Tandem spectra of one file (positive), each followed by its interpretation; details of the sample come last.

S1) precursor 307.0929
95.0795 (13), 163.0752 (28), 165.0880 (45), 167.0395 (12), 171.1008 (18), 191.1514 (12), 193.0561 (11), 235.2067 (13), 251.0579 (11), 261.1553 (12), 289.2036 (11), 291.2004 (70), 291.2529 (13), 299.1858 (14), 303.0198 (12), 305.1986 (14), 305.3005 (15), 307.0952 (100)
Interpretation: Fragments with one fitting formula: 171.1008 C9H15O3+. No confident formula. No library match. Observed at 5.7 min.

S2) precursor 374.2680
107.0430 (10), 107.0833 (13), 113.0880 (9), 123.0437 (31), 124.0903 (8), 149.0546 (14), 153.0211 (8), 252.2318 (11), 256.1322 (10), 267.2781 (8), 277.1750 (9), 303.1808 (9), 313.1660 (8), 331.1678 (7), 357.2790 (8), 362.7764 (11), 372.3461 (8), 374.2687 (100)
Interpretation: Fragment formulas: 252.2318 C16H30NO+, 123.0437 C7H7O2+. Best ion formula, uncertain: C23H36NO3+. Observed at 5.7 min.

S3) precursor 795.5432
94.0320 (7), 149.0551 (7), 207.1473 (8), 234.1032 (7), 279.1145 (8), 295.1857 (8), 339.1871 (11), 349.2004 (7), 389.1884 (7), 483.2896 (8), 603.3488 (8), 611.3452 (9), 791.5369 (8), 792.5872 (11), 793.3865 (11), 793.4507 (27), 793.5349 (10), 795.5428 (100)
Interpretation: Ion formula C39H80NaO14+; adduct and structure open. Another ion of the same compound would help confirm this. Observed at 5.7 min.

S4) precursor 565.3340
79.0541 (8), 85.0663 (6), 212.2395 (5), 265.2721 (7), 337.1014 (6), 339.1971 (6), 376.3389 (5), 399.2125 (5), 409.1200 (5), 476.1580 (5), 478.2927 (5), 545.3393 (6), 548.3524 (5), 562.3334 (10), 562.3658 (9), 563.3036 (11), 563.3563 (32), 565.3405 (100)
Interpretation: Fragments with one fitting formula: 79.0541 C6H7+. No confident formula. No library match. Observed at 5.8 min.

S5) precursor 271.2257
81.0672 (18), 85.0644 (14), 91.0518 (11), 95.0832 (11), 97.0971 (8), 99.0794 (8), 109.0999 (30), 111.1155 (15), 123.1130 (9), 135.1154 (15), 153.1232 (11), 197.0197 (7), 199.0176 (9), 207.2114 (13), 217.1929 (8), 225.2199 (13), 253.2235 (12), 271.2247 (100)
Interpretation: Losses from the precursor: CH2O2 to 225.2199, 3 H2O to 217.1929. Fragment formulas: 111.1155 C8H15+, 109.0999 C8H13+. Best ion formula, uncertain: C16H31O3+. Observed at 5.8 min.

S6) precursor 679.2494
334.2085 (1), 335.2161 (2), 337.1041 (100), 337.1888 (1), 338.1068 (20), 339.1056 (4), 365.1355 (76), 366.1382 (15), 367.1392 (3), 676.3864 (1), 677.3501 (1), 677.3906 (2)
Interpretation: Best ion formula, uncertain: C38H40NaO10+. Another ion of the same compound would help confirm this. Observed at 5.8 min.

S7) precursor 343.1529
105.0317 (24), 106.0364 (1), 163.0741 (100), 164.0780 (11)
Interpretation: [M+H]+ of C20H22O5; probably Di(propylene glycol) dibenzoate, CC(COCC(C)OC(=O)c1ccccc1)OC(=O)c1ccccc1 or a near isomer. Class: Benzene and substituted derivatives. Observed at 5.8 min.
Possible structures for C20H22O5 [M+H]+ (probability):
  Di(propylene glycol) dibenzoate, CC(COCC(C)OC(=O)c1ccccc1)OC(=O)c1ccccc1, p=34%
  2-(2-benzoyloxypropoxy)propyl benzoate, CC(COC(=O)c1ccccc1)OCC(C)OC(=O)c1ccccc1, p=11%
  3-(3-benzoyloxypropoxy)propyl benzoate, O=C(OCCCOCCCOC(=O)c1ccccc1)c1ccccc1, p=10%
  2-(1-benzoyloxypropan-2-yloxy)propyl benzoate, CC(COC(=O)c1ccccc1)OC(C)COC(=O)c1ccccc1, p=9%
  something else, p=36%

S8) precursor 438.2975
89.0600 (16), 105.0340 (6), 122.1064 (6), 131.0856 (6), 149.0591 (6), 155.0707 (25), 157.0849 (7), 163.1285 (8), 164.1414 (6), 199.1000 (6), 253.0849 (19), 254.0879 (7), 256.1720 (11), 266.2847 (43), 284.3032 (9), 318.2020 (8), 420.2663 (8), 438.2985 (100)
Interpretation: Fragments with one fitting formula: 131.0856 C10H11+, 89.0600 C4H9O2+. No confident formula. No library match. Observed at 5.9 min.

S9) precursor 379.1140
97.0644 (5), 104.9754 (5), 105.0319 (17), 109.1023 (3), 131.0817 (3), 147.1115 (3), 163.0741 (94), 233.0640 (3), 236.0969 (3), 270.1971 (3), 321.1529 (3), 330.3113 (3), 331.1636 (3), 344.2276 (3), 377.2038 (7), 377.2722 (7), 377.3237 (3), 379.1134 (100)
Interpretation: Peaks explained: 163.0741 C10H11O2+, 105.0319 C7H5O+, 97.0644 C6H9O+. Best ion formula, uncertain: C20H20NaO6+. Observed at 5.9 min.

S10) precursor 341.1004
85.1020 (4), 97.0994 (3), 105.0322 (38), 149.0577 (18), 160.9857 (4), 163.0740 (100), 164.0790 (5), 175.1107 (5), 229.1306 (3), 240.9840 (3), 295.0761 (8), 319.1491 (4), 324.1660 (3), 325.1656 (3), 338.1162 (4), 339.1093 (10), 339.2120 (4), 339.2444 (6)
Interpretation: Best ion formula, uncertain: C19H17O6+. This scan alone may not settle the call. Observed at 5.9 min.

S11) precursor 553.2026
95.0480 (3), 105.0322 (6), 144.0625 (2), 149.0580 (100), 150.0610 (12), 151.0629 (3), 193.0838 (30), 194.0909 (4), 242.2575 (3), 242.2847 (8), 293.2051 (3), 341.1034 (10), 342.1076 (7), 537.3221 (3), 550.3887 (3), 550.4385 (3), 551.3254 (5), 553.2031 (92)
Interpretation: Tentatively bis[2-(2-benzoyloxyethoxy)ethyl] hexanedioate, O=C(CCCCC(=O)OCCOCCOC(=O)c1ccccc1)OCCOCCOC(=O)c1ccccc1 (C28H34O10, [M+Na]+). Observed at 5.9 min.
Possible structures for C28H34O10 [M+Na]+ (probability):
  bis[2-(2-benzoyloxyethoxy)ethyl] hexanedioate, O=C(CCCCC(=O)OCCOCCOC(=O)c1ccccc1)OCCOCCOC(=O)c1ccccc1, p=50%
  something else, p=50%

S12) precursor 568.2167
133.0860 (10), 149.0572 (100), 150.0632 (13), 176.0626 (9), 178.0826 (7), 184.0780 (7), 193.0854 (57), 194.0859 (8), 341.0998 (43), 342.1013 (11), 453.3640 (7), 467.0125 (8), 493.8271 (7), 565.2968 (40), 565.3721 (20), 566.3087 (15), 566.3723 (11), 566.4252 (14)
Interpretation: Ion formula C30H34NO10+; adduct and structure open. This scan alone may not settle the call. Much of the strong signal is not assigned to this ion. Observed at 5.9 min.

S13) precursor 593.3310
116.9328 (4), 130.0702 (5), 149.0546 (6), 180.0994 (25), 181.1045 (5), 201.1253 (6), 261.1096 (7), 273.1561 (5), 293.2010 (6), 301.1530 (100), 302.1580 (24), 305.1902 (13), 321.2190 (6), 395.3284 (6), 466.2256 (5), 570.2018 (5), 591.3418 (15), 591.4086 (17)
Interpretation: Fragment formulas: 321.2190 C23H29O+, 301.1530 C17H21N2O3+, 293.2010 C20H25N2+, 261.1096 C15H17O4+. Best ion formula, uncertain: C33H45N4O6+. Class: Tetrapyrroles and derivatives. Observed at 5.9 min.
Possible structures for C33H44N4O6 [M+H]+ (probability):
  Urobilinogen, CCC1=C(C)C(Cc2[nH]c(Cc3[nH]c(CC4NC(=O)C(C)=C4CC)c(C)c3CCC(=O)O)c(CCC(=O)O)c2C)NC1=O, p=25%
  CCC1=C(C)C(Cc2[nH]c(Cc3[nH]c(C=C4NC(=O)C(C)C4CC)c(C)c3CCC(O)O)c(CCC(=O)O)c2C)=NC1=O, p=7%
  CCC1=C(C)C(Cc2[nH]c(Cc3[nH]c(C=C4NC(O)C(C)C4CC)c(C)c3CCC(=O)O)c(CCC(=O)O)c2C)=NC1=O, p=4%
  CCC1=C(C)C(Cc2[nH]c(Cc3[nH]c(CC4NC(=O)C(C)C4CC)c(C)c3CCC(=O)O)c(CCC(=O)O)c2C)=NC1=O, p=4%
  something else, p=60%

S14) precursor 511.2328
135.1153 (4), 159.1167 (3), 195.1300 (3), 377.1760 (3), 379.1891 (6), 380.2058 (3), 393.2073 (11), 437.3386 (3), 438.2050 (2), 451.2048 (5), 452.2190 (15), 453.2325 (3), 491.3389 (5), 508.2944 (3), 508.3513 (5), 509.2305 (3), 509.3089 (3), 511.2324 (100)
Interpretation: Losses from the precursor: C5H8O4 to 379.1891. Peaks explained: 438.2050 C29H28NO3+, 159.1167 C12H15+, 135.1153 C10H15+. Best ion formula, uncertain: C30H31N4O4+. Observed at 5.9 min.

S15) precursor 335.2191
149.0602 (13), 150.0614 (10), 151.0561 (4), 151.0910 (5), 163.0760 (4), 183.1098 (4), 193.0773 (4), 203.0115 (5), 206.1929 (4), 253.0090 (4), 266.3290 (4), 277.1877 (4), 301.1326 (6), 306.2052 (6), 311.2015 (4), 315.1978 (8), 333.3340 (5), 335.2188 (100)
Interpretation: Best ion formula, uncertain: C18H32NaO4+. This scan alone may not settle the call. Observed at 5.9 min.

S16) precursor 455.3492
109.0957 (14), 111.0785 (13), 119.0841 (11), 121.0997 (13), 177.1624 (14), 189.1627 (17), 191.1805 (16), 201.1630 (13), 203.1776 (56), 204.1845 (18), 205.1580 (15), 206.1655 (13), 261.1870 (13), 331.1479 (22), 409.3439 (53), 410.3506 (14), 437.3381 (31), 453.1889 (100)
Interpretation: Losses from the precursor: H2O to 437.3381, CH2O2 to 409.3439. Best ion formula, uncertain: C30H47O3+. Observed at 5.9 min.

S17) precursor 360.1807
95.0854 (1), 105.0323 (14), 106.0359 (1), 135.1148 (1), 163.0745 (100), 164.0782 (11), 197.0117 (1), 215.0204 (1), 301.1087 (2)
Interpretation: Fragment formulas: 163.0745 C10H11O2+, 105.0323 C7H5O+. Tentatively Di(propylene glycol) dibenzoate, CC(COCC(C)OC(=O)c1ccccc1)OC(=O)c1ccccc1 (C20H22O5, [M+NH4]+). Class: Benzene and substituted derivatives. Observed at 6.0 min.
Possible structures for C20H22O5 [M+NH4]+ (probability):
  Di(propylene glycol) dibenzoate, CC(COCC(C)OC(=O)c1ccccc1)OC(=O)c1ccccc1, p=51%
  2-(2-benzoyloxypropoxy)propyl benzoate, CC(COC(=O)c1ccccc1)OCC(C)OC(=O)c1ccccc1, p=14%
  2-(1-benzoyloxypropan-2-yloxy)propyl benzoate, CC(COC(=O)c1ccccc1)OC(C)COC(=O)c1ccccc1, p=6%
  3-(3-benzoyloxypropoxy)propyl benzoate, O=C(OCCCOCCCOC(=O)c1ccccc1)c1ccccc1, p=4%
  something else, p=25%

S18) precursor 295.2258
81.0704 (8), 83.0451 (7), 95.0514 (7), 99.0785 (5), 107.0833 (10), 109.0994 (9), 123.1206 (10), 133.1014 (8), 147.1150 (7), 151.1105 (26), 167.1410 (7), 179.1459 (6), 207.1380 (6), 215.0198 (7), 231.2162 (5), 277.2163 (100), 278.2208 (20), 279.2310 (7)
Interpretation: Fragments: 167.1410 C11H19O+, 151.1105 C10H15O+, 147.1150 C11H15+. Likely formula C18H30O3 ([M+H]+, ion C18H31O3+). Observed at 6.0 min.

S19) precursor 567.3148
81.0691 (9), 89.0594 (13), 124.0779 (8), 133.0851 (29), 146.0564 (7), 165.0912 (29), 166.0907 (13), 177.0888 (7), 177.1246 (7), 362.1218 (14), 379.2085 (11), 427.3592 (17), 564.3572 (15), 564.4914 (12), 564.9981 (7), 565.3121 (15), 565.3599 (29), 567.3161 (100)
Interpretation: Fragments with one fitting formula: 89.0594 C4H9O2+, 81.0691 C6H9+. No confident formula. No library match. Observed at 6.0 min.

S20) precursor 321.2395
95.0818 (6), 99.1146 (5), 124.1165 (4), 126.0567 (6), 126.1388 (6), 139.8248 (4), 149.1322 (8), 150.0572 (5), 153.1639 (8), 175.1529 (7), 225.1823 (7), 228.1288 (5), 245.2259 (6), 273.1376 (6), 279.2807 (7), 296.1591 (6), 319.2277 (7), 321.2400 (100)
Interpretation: Best ion formula, uncertain: C20H33O3+. This scan alone may not settle the call. Observed at 6.1 min.

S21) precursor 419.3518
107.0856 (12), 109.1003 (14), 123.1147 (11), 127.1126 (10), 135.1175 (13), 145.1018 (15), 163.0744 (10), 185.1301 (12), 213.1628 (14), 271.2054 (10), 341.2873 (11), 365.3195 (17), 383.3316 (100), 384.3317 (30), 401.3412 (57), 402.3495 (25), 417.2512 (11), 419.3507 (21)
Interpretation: Losses from the precursor: H2O to 401.3412, 3 H2O to 365.3195. Ion formula C27H47O3+; adduct and structure open. Observed at 6.1 min.

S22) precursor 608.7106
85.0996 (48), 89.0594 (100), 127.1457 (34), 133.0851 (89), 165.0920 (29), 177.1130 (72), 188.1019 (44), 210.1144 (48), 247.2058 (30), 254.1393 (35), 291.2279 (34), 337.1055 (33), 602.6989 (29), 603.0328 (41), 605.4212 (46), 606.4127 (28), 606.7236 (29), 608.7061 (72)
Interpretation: Fragments with one fitting formula: 89.0594 C4H9O2+. No confident formula. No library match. Observed at 6.1 min.

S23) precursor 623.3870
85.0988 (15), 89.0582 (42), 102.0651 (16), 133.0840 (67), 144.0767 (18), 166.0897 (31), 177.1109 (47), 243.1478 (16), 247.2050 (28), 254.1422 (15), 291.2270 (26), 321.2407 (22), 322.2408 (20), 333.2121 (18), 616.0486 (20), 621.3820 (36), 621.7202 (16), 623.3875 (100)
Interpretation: Fragments with one fitting formula: 102.0651 C3H8N3O+, 89.0582 C4H9O2+. No confident formula. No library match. Observed at 6.1 min.

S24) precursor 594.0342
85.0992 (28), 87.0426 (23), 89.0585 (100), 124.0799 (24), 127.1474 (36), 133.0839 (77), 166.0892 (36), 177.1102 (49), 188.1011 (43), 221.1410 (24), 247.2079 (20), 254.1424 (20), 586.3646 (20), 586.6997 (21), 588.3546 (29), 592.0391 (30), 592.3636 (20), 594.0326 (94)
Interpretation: Fragments with one fitting formula: 127.1474 C9H19+, 89.0585 C4H9O2+, 87.0426 C4H7O2+. No confident formula. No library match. Observed at 6.1 min.

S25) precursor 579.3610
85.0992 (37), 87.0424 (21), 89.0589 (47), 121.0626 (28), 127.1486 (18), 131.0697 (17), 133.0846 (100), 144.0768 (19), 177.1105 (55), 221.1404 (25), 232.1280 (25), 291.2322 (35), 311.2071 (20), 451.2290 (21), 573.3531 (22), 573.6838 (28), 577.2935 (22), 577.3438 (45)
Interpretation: Fragments with one fitting formula: 131.0697 C6H11O3+, 89.0589 C4H9O2+. No confident formula. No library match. Observed at 6.1 min.

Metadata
Organism: Homo sapiens
MS platform: maXis
Run details: material: feces
Project: Danone fermentation study
Keywords: fecal, fermentation, fermented foods
Accession: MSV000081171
